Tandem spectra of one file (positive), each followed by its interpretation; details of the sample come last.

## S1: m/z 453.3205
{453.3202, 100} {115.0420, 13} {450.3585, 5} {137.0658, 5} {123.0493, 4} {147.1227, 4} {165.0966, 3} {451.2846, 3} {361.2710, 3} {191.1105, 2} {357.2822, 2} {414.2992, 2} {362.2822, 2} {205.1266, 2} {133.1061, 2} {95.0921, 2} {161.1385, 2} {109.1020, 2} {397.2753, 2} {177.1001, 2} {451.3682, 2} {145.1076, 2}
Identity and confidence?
Composition C24H46NaO6+; not identified further. This scan alone may not settle the call. Eluted at 6.9 min.

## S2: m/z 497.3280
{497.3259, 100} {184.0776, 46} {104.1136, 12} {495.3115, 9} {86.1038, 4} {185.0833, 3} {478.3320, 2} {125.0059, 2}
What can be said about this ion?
Tentative composition C29H46NaO5+. This scan alone may not settle the call. Eluted at 6.9 min.

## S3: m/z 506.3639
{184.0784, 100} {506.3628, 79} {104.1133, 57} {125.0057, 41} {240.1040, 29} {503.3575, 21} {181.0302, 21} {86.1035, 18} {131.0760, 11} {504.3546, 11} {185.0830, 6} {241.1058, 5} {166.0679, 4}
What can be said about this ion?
Composition C26H53NO6P+; not identified further. This scan alone may not settle the call. Eluted at 7.0 min.

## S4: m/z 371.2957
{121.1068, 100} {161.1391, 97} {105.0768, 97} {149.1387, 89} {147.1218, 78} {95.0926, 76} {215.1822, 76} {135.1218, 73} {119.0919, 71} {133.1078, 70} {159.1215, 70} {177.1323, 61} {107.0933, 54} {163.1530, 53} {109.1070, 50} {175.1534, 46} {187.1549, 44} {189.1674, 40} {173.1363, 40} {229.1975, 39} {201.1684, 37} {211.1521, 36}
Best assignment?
Composition C25H39O2+; not identified further. Some main peaks are unassigned, so the spectrum may be mixed. Eluted at 7.0 min.

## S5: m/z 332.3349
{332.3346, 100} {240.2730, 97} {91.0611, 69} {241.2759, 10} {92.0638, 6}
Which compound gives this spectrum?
Composition C23H42N+; not identified further. This scan alone may not settle the call. Some main peaks are unassigned, so the spectrum may be mixed. Eluted at 7.0 min.

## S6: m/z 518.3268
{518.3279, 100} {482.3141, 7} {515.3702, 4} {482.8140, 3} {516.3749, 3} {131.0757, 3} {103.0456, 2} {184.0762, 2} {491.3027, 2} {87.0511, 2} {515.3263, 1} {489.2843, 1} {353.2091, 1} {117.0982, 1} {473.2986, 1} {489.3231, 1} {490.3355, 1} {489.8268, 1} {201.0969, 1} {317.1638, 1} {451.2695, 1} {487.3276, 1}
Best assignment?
Tentative composition C26H49NO7P+. This scan alone may not settle the call. Eluted at 7.1 min.

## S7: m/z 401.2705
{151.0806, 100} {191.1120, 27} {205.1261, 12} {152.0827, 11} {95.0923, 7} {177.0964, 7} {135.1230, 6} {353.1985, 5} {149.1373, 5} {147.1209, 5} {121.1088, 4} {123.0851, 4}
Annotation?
Tentative composition C23H38NaO4+. This ion alone may not settle the call. Some main peaks are unassigned, so the spectrum may be mixed. Eluted at 7.1 min.

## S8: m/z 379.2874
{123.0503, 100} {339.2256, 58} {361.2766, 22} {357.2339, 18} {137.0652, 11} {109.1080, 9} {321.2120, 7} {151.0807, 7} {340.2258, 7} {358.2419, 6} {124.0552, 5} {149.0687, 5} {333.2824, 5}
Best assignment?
Ion C23H39O4+, likely [M+H]+ of C23H38O4; structure open. Some main peaks are unassigned, so the spectrum may be mixed. Eluted at 7.2 min.

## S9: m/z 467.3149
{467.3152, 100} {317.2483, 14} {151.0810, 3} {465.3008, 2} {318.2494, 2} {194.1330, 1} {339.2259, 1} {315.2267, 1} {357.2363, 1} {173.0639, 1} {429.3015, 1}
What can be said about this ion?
Tentative composition C28H44NaO4+. This scan alone may not settle the call. Estimated probability 0.79. Eluted at 7.2 min.

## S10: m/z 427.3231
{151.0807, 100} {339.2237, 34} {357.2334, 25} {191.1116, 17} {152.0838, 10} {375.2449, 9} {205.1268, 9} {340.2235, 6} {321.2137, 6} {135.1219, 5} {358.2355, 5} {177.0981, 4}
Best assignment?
Ion C28H43O3+, likely [M+H]+ of C28H42O3; structure open. Some main peaks are unassigned, so the spectrum may be mixed. Eluted at 7.2 min.

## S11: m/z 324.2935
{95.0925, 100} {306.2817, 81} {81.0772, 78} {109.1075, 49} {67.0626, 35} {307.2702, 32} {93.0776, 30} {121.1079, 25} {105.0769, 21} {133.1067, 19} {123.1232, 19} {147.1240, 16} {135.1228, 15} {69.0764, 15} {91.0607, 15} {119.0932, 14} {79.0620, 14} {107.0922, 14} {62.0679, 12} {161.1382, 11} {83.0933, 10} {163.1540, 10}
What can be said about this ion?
Tentative composition C20H38NO2+. This scan alone may not settle the call. Some main peaks are unassigned, so the spectrum may be mixed. Eluted at 7.3 min.

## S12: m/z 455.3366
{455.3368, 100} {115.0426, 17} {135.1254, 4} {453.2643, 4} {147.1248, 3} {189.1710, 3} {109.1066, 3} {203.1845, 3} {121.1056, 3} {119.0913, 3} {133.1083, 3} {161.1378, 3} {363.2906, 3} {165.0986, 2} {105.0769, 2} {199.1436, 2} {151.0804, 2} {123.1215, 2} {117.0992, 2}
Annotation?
Tentative composition C24H48NaO6+. This scan alone may not settle the call. Eluted at 7.3 min.

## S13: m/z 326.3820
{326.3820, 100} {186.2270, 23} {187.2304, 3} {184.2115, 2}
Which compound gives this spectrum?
Tentative composition C22H48N+. This scan alone may not settle the call. Eluted at 7.4 min.

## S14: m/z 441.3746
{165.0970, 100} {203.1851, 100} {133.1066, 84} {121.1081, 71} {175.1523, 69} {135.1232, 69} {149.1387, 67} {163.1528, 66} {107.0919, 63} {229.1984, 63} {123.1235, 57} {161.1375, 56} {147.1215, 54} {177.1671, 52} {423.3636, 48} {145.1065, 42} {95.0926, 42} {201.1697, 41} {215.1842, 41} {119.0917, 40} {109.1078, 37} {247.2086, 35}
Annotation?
Composition C30H49O2+; not identified further. This scan alone may not settle the call. Some main peaks are unassigned, so the spectrum may be mixed. Eluted at 7.6 min.

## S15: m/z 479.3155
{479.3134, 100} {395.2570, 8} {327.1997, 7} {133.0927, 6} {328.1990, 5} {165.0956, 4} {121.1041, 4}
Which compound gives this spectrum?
Tentative composition C29H44NaO4+. This scan alone may not settle the call. Eluted at 7.6 min.

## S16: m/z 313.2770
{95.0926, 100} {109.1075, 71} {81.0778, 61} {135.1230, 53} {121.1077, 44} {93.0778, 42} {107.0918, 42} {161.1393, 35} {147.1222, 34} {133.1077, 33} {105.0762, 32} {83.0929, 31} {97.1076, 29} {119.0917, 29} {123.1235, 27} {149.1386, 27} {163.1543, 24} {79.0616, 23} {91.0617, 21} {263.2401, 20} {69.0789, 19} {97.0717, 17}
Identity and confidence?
Tentative composition C19H37O3+. This scan alone may not settle the call. Some main peaks are unassigned, so the spectrum may be mixed. Eluted at 7.7 min.

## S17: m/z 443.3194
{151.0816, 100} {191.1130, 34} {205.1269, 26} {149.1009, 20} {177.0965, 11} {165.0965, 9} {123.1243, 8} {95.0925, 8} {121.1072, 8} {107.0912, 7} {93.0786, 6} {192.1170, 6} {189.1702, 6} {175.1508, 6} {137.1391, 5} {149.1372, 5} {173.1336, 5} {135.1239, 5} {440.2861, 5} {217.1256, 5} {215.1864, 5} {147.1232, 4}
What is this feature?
Tentative composition C28H43O4+. This scan alone may not settle the call. Some main peaks are unassigned, so the spectrum may be mixed. Eluted at 7.9 min.

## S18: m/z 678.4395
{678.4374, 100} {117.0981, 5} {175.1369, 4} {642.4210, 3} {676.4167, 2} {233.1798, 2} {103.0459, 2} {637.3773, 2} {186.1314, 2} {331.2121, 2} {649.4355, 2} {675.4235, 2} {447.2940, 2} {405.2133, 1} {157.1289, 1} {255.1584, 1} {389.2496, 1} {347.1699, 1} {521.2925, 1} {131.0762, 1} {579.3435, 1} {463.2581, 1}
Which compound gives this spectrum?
Precursor loses 2 H2O to 642.4210. No confident formula. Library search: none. Eluted at 7.9 min.

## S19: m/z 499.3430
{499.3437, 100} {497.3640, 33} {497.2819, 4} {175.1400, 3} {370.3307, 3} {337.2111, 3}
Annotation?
Tentative composition C29H48NaO5+. This scan alone may not settle the call. Eluted at 8.1 min.

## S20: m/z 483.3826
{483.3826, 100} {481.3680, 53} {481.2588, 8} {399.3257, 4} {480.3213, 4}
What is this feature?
Tentative composition C30H52NaO3+. This scan alone may not settle the call. Eluted at 8.1 min.

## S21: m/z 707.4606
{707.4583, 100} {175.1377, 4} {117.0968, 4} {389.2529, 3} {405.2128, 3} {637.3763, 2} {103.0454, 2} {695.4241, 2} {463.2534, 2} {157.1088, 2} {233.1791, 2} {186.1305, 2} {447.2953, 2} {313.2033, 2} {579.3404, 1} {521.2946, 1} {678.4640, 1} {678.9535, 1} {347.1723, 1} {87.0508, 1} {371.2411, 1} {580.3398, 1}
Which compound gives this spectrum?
Tentative composition C34H68NaO13+. This scan alone may not settle the call. Eluted at 8.1 min.

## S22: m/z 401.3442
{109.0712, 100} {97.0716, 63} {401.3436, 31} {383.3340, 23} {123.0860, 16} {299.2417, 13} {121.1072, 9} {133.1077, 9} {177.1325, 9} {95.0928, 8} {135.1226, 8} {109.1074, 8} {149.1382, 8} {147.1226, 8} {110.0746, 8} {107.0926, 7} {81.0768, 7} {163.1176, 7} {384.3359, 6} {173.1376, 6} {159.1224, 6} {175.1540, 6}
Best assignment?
Ion C27H45O2+, likely [M+H]+ of C27H44O2; structure open. Some main peaks are unassigned, so the spectrum may be mixed. Eluted at 8.2 min.

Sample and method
Organism or sample type: Mus musculus
MS platform: impact
Preparation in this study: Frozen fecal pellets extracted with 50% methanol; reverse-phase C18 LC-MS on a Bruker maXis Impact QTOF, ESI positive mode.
Extract: 50% methanol
Time: day 28 post-infection
Material: feces
Method: LC-MS C18 positive ESI, maXis Impact
Infection phase: post
Treatment: Trypanosoma cruzi infection (CL+Luc)
Latitude and longitude as deposited: 32.84 N, 117.26 W
Health: Chagas disease (infected)
MassIVE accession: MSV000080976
